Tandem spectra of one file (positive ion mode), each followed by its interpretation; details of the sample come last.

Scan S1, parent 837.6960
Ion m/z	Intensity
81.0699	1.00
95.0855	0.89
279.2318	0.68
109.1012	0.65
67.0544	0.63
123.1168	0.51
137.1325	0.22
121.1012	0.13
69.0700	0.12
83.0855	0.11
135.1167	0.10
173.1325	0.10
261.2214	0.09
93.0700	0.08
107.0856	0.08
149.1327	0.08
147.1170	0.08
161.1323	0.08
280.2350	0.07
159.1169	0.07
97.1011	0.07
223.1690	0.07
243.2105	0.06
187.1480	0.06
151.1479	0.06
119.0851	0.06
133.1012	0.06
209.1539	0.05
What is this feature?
By mass alone: 173.1325 C13H17+, 161.1323 C12H17+, 159.1169 C12H15+, 151.1479 C11H19+, 149.1327 C11H17+, 147.1170 C11H15+, 137.1325 C10H17+, 135.1167 C10H15+, 133.1012 C10H13+, 123.1168 C9H15+, 121.1012 C9H13+, 119.0851 C9H11+, 109.1012 C8H13+, 107.0856 C8H11+, 97.1011 C7H13+, 95.0855 C7H11+, 93.0700 C7H9+, 83.0855 C6H11+, 81.0699 C6H9+, 69.0700 C5H9+, 67.0544 C5H7+. Elutes at 9.9 min.

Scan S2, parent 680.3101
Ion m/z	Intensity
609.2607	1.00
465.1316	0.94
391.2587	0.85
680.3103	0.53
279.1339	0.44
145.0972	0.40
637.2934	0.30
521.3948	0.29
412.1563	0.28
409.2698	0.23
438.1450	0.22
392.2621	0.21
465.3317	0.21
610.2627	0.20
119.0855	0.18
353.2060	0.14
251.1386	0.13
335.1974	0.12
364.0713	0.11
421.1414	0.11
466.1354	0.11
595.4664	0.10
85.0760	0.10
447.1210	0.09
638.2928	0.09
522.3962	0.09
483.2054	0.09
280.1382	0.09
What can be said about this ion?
By mass alone: 145.0972 C6H13N2O2+, 119.0855 C9H11+, 85.0760 C4H9N2+. Elutes at 9.9 min.

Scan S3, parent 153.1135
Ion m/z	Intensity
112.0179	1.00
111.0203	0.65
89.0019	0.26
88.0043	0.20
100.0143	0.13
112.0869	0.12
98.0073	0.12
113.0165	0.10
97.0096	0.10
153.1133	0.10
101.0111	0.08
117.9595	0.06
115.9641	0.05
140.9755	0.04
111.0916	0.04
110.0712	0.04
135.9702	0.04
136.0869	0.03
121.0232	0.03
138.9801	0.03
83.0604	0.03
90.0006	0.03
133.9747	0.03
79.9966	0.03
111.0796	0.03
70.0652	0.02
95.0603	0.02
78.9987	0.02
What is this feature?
Ion formula C7H13N4+; adduct and structure open. This scan alone may not settle the call. Some main peaks are unassigned, so the spectrum may be mixed. Elutes at 9.9 min.

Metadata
Species: Alternaria
Acquired on: Q Exactive
Study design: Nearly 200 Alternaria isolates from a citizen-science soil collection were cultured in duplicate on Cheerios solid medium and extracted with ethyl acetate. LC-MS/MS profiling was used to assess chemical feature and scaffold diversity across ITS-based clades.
Extract: ethyl acetate
Material: fungal culture extract
Time: 3 weeks
Method: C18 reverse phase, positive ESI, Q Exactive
Title: Chemical and Genetic Fungal Diversity
Accession: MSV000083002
